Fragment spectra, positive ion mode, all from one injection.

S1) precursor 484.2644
strong (>30%): 88.039 [C3H6NO2+] 155.010 [C3H8O5P+] 299.258 [C18H35O3+]
medium (5-30%): 57.070 [C4H9+] 60.045 [C2H6NO+] 69.070 [C5H9+] 71.086 [C5H11+] 81.070 [C6H9+] 95.086 [C7H11+] 98.984 [H4O4P+] 106.050 [C3H8NO3+] 109.101 [C8H13+] 195.029 [C9H7O5+] 297.075 [C10H18O8P+] 300.261 312.253 [C18H34NO3+] 379.224 [C18H36O6P+] 391.118
-> Tentatively the lipid LPS 15:0 (C21H42NO9P, [M+H]+). A better scan would help confirm this. Confidence 0.52. Retention 4.9 min.

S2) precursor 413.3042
strong (>30%): 81.070 [C6H9+] 93.070 [C7H9+] 95.086 [C7H11+] 107.086 [C8H11+] 109.101 [C8H13+] 119.086 [C9H11+] 121.101 130.050 133.101 [C10H13+] 135.117 [C10H15+] 147.076 147.117 [C11H15+] 159.117 [C12H15+] 161.133 [C12H17+] 215.180 [C16H23+] 255.211 [C19H27+] 395.293 [C27H39O2+] 413.303 [precursor]
-> Tentative composition C27H41O3+. Confidence 0.63. Retention 5.0 min.

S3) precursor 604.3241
strong (>30%): 214.048 [C10H9NNaO3+]
medium (5-30%): 215.051 413.266 604.325 [precursor]
weak (<5%): 67.055 81.070 95.086 97.101 98.984 107.086 109.028 109.101 121.101 135.117 140.068 207.005 279.231 414.271
-> C34H47NNaO7+; most likely C34H47NO7 as [M+Na]+. No structure assigned. A better scan would help confirm this. Confidence 0.78. Retention 5.0 min.
Possible structures for C34H47NO7 [M+Na]+ (probability): CC(CCC(=O)O)C1CCC2C3C(O)CC4CC(OC(=O)CC5C(=O)Nc6ccccc65)CCC4(C)C3CC(O)C12C (in silico) 14% | other 86%

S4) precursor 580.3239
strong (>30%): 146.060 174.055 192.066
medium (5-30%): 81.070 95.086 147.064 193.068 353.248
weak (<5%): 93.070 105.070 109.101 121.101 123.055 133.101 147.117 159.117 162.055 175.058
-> Fragments with one fitting formula: 95.086 C7H11+, 81.070 C6H9+. Formula: undetermined. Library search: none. Retention 4.9 min.

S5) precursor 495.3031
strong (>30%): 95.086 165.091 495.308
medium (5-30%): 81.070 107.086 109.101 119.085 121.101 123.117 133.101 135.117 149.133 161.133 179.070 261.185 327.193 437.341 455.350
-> Fragments with one fitting formula: 161.133 C12H17+, 149.133 C11H17+, 135.117 C10H15+, 133.101 C10H13+, 123.117 C9H15+, 119.085 C9H11+, 109.101 C8H13+, 107.086 C8H11+, 95.086 C7H11+, 81.070 C6H9+. Formula: undetermined. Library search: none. Retention 5.1 min.

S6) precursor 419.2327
strong (>30%): 85.029 [C4H5O2+] 373.191 [C24H25N2O2+]
medium (5-30%): 60.081 [C3H10N+] 81.070 [C6H9+] 95.086 [C7H11+] 106.050 [C3H8NO3+] 109.101 [C8H13+] 145.061 [C5H9N2O3+] 146.065 151.075 [C9H11O2+] 152.079 188.107 [C12H14NO+] 228.138 [C15H18NO+] 363.171 [C22H23N2O3+] 374.195 389.183 401.223 [C26H29N2O2+] 419.231 [precursor]
-> Tentative composition C26H31N2O3+. Confidence 0.50. Retention 5.0 min.

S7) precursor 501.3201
strong (>30%): 81.070 [C6H9+] 95.086 [C7H11+] 107.086 [C8H11+] 109.101 [C8H13+] 119.086 [C9H11+] 121.101 133.101 [C10H13+] 145.101 [C11H13+] 147.117 [C11H15+] 159.117 [C12H15+] 173.132 [C13H17+] 175.148 [C13H19+] 187.148 [C14H19+] 235.093 264.268 351.304 [C26H39+] 369.316 [C26H41O+] 483.313 [C30H43O5+]
-> C30H45O6+; most likely C30H44O6 as [M+H]+. No structure assigned. Confidence 0.79. Retention 4.9 min.

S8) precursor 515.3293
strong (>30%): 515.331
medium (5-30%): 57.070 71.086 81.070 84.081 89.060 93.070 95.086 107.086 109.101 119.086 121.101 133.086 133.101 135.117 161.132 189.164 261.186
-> Fragments with one fitting formula: 161.132 C12H17+, 135.117 C10H15+, 133.101 C10H13+, 119.086 C9H11+, 109.101 C8H13+, 107.086 C8H11+, 95.086 C7H11+, 93.070 C7H9+, 89.060 C4H9O2+, 84.081 C5H10N+, 81.070 C6H9+, 71.086 C5H11+, 57.070 C4H9+. Formula: undetermined. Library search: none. Retention 5.1 min.

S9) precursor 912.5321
strong (>30%): 109.028 [C6H5O2+] 127.039 [C6H7O3+]
medium (5-30%): 81.034 [C5H5O+] 85.029 [C4H5O2+] 97.028 [C5H5O2+] 139.039 [C7H7O3+] 169.050 [C8H9O4+] 175.061 [C7H11O5+] 187.061 [C8H11O5+] 229.070 [C10H13O6+] 247.081 [C10H15O7+] 289.092 [C12H17O8+]
weak (<5%): 69.034 95.086 109.101 110.032 128.042 133.061
-> C47H78NO16+; most likely C47H74O16 as [M+NH4]+. No structure assigned. Confidence 0.89. Retention 5.0 min.

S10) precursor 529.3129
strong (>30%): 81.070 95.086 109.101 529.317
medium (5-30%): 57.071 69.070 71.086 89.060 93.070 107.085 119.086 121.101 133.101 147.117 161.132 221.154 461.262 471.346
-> Fragments with one fitting formula: 161.132 C12H17+, 147.117 C11H15+, 133.101 C10H13+, 119.086 C9H11+, 109.101 C8H13+, 107.085 C8H11+, 95.086 C7H11+, 93.070 C7H9+, 89.060 C4H9O2+, 81.070 C6H9+, 71.086 C5H11+, 69.070 C5H9+, 57.071 C4H9+. Ranked ion formulas (unconfirmed): C26H45N2O9+ (95% of fragment height). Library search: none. Retention 5.1 min.

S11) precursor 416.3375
strong (>30%): 85.029 [C4H5O2+] 106.050 [C3H8NO3+] 145.061
medium (5-30%): 60.045 [C2H6NO+] 81.070 [C6H9+] 83.086 [C6H11+] 95.086 [C7H11+] 109.101 [C8H13+] 116.034 [C4H6NO3+] 151.075 [C9H11O2+] 163.071 191.107 [C12H15O2+] 266.248 [C17H32NO+] 284.258 [C17H34NO2+] 312.253 [C18H34NO3+] 381.275 399.286 416.337 [precursor]
-> Ion formula C23H46NO5+; adduct and structure open. A better scan would help confirm this. Confidence 0.91. Retention 5.0 min.

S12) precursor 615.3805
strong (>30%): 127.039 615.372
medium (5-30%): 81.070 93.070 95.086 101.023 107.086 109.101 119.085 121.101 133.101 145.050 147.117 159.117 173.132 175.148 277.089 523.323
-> Fragments with one fitting formula: 173.132 C13H17+, 159.117 C12H15+, 147.117 C11H15+, 133.101 C10H13+, 119.085 C9H11+, 109.101 C8H13+, 107.086 C8H11+, 101.023 C4H5O3+, 95.086 C7H11+, 93.070 C7H9+, 81.070 C6H9+. Formula: undetermined. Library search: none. Retention 5.1 min.

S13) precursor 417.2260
strong (>30%): 81.070 [C6H9+] 85.029 [C4H5O2+] 95.086 [C7H11+] 109.101 [C8H13+] 110.071 119.085 [C9H11+] 128.071 133.061 359.220 [C22H31O4+]
medium (5-30%): 69.070 [C5H9+] 93.070 [C7H9+] 107.085 [C8H11+] 121.101 127.112 [C8H15O+] 135.117 [C10H15+] 197.081 [C10H13O4+] 398.312 399.324
-> Tentative composition C24H33O6+. This ion alone may not settle the call. Confidence 0.64. Retention 5.0 min.

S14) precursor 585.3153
strong (>30%): 145.061 [C5H9N2O3+]
medium (5-30%): 88.039 [C3H6NO2+] 106.050 [C3H8NO3+] 116.034 [C4H6NO3+] 173.021 [C3H10O6P+] 395.291 413.301 414.304
weak (<5%): 81.070 83.086 95.086 97.101 98.984 [H4O4P+] 146.065 187.071 [C7H11N2O4+] 242.042 260.052 396.294
-> C25H50N2O11P+; most likely C25H49N2O11P as [M+H]+. No structure assigned. Likely class: Carboxylic acids and derivatives. Confidence 0.73. Retention 5.0 min.
Possible structures for C25H49N2O11P [M+H]+ (probability): CC(C)CCCCCCCCCCCC(O)CC(=O)NCC(=O)NC(COP(=O)(O)OCC(O)CO)C(=O)O (in silico) 15% | other 85%

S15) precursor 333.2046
strong (>30%): 333.204 [precursor]
medium (5-30%): 91.054 [C7H7+]
weak (<5%): 58.066 67.055 [C5H7+] 69.070 [C5H9+] 81.070 [C6H9+] 83.086 [C6H11+] 95.086 [C7H11+] 107.085 [C8H11+] 109.101 [C8H13+] 121.101 123.117 [C9H15+] 135.117 [C10H15+] 147.117 [C11H15+] 240.269 261.221 279.231 287.200 [C17H28NaO2+]
-> C18H30NaO4+; most likely C18H30O4 as [M+Na]+. No structure assigned. Confidence 0.74. Retention 5.1 min.

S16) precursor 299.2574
strong (>30%): 57.070 [C4H9+] 71.086 [C5H11+] 81.070 [C6H9+] 95.086 [C7H11+] 253.195 282.279 299.258 [precursor]
medium (5-30%): 57.034 [C3H5O+] 67.055 [C5H7+] 69.070 [C5H9+] 83.086 [C6H11+] 85.101 [C6H13+] 97.101 [C7H13+] 109.101 [C8H13+] 123.117 [C9H15+] 155.086 211.148 254.198
-> Ion formula C18H35O3+; adduct and structure open. Confidence 1.00. Retention 5.0 min.

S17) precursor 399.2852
strong (>30%): 145.061 [C5H9N2O3+]
medium (5-30%): 81.070 [C6H9+] 85.029 [C4H5O2+] 95.086 [C7H11+] 116.034 [C4H6NO3+] 146.065 381.275 [C21H37N2O4+] 399.285 [precursor]
weak (<5%): 60.081 69.070 83.086 97.101 107.086 109.101 121.101 135.117 [C10H15+] 151.075 [C9H11O2+] 187.071
-> Tentative composition C21H39N2O5+. Likely class: Carboxylic acids and derivatives. A better scan would help confirm this. Confidence 0.89. Retention 5.1 min.

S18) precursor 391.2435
strong (>30%): 149.023 [C8H5O3+] 391.246 [precursor]
medium (5-30%): 57.070 [C4H9+] 71.086 [C5H11+]
weak (<5%): 67.055 [C5H7+] 69.070 [C5H9+] 81.070 [C6H9+] 93.070 [C7H9+] 95.086 [C7H11+] 109.101 [C8H13+] 114.091 123.117 [C9H15+] 131.118 150.027 167.034 [C8H7O4+] 167.070 [C9H11O3+] 266.139 369.194
-> Tentative composition C21H36NaO5+. Confidence 0.60. Retention 5.0 min.

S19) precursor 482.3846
strong (>30%): 84.081 95.086 [C7H11+] 411.325 [C28H43O2+] 429.337 [C28H45O3+] 463.282
medium (5-30%): 69.070 [C5H9+] 81.070 [C6H9+] 107.085 [C8H11+] 109.101 [C8H13+] 133.101 [C10H13+] 135.117 [C10H15+] 145.101 [C11H13+] 147.117 [C11H15+] 159.117 [C12H15+] 311.258 [C19H35O3+] 412.328 430.339 465.296
-> Ion formula C28H52NO5+; adduct and structure open. Likely class: Steroids and steroid derivatives. A better scan would help confirm this. Confidence 0.96. Retention 5.1 min.

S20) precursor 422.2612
strong (>30%): 81.070 [C6H9+] 95.086 [C7H11+] 107.086 [C8H11+] 109.101 [C8H13+] 119.085 [C9H11+] 121.101 133.101 [C10H13+] 135.117 [C10H15+] 145.101 [C11H13+] 147.117 [C11H15+] 155.043 [C4H8N2NaO3+] 157.101 [C12H13+] 159.117 [C12H15+] 173.133 [C13H17+] 175.148 [C13H19+] 201.164 [C15H21+] 405.235 [C20H34N2NaO5+] 422.261 [precursor]
-> C20H37N3NaO5+; most likely C20H37N3O5 as [M+Na]+. No structure assigned. Likely class: Carboxylic acids and derivatives. A better scan would help confirm this. Confidence 0.88. Retention 5.0 min.
Possible structures for C20H37N3O5 [M+Na]+ (probability): CCCCCCCCCCCCCC(=O)NCC(=O)NC(CC(N)=O)C(=O)O 10% | other 90%

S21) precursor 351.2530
strong (>30%): 67.055 [C5H7+] 79.054 [C6H7+] 81.070 [C6H9+] 93.070 [C7H9+] 95.086 [C7H11+] 105.070 [C8H9+] 107.086 [C8H11+] 109.101 [C8H13+] 119.085 [C9H11+] 121.101 133.101 [C10H13+] 135.117 [C10H15+] 147.117 [C11H15+] 149.133 [C11H17+] 161.133 [C12H17+] 179.143 [C12H19O+] 259.206 [C18H27O+] 351.252 [precursor]
-> Tentatively the lipid MG 18:4 (C21H34O4, [M+H]+). Confidence 0.68. Retention 5.0 min.

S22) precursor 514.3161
strong (>30%): 124.039 [C6H6NO2+]
medium (5-30%): 95.086 [C7H11+] 125.043 514.315 [precursor]
weak (<5%): 81.070 85.029 107.085 109.101 110.071 119.086 121.101 133.101 135.117 145.101 156.077 159.117 161.132 355.263 [C24H35O2+]
-> [M+H]+ of C30H43NO6; a weak lead is CC(CCC(=O)O)C1CCC2C3C(O)CC4CC(OC(=O)c5ccncc5)CCC4(C)C3CC(O)C12C or something close to it. Likely class: Steroids and steroid derivatives. Confidence 0.51. Retention 4.9 min.
Possible structures for C30H43NO6 [M+H]+ (probability): CC(CCC(=O)O)C1CCC2C3C(O)CC4CC(OC(=O)c5ccncc5)CCC4(C)C3CC(O)C12C 40% | CC(CCC(=O)O)C1CCC2C3C(O)CC4CC(OC(=O)c5cccnc5)CCC4(C)C3CC(O)C12C (in silico) 6% | other 54%

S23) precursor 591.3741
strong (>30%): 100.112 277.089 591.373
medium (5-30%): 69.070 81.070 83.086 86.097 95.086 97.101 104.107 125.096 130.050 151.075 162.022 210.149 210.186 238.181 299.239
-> Fragments with one fitting formula: 130.050 C5H8NO3+, 104.107 C5H14NO+, 100.112 C6H14N+, 97.101 C7H13+, 95.086 C7H11+, 86.097 C5H12N+, 83.086 C6H11+, 81.070 C6H9+, 69.070 C5H9+. Formula: undetermined. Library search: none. Retention 5.1 min.

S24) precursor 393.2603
strong (>30%): 85.029 [C4H5O2+] 393.261 [precursor]
medium (5-30%): 67.054 [C5H7+] 69.070 [C5H9+] 81.070 [C6H9+] 93.070 [C7H9+] 95.086 [C7H11+] 107.086 [C8H11+] 109.101 [C8H13+] 110.071 114.091 121.101 131.118 156.077 197.081 [C10H13O4+] 238.084 [C12H14O5+•] 294.145 [C16H22O5+•] 335.219
-> Tentative composition C23H37O5+. A better scan would help confirm this. Confidence 0.68. Retention 5.0 min.

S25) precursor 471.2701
strong (>30%): 299.258 [C18H35O3+]
medium (5-30%): 57.070 [C4H9+] 69.070 [C5H9+] 71.086 [C5H11+] 81.070 [C6H9+] 83.086 [C6H11+] 85.101 [C6H13+] 95.086 [C7H11+] 107.086 [C8H11+] 109.101 [C8H13+] 121.101 123.117 [C9H15+] 133.101 [C10H13+] 147.117 [C11H15+] 159.117 [C12H15+] 161.133 [C12H17+] 165.091 [C10H13O2+] 300.261
-> Probably LPG 15:0, C21H43O9P, as [M+H]+. A better scan would help confirm this. Confidence 0.79. Retention 5.0 min.

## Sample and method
Species: Mus musculus
MS platform: Q Exactive
Preparation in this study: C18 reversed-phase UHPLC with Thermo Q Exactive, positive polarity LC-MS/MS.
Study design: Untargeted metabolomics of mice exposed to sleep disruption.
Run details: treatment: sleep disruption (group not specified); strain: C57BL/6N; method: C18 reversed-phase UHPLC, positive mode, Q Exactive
Title: ONR MouseStudy
Keywords: Sleep disruption
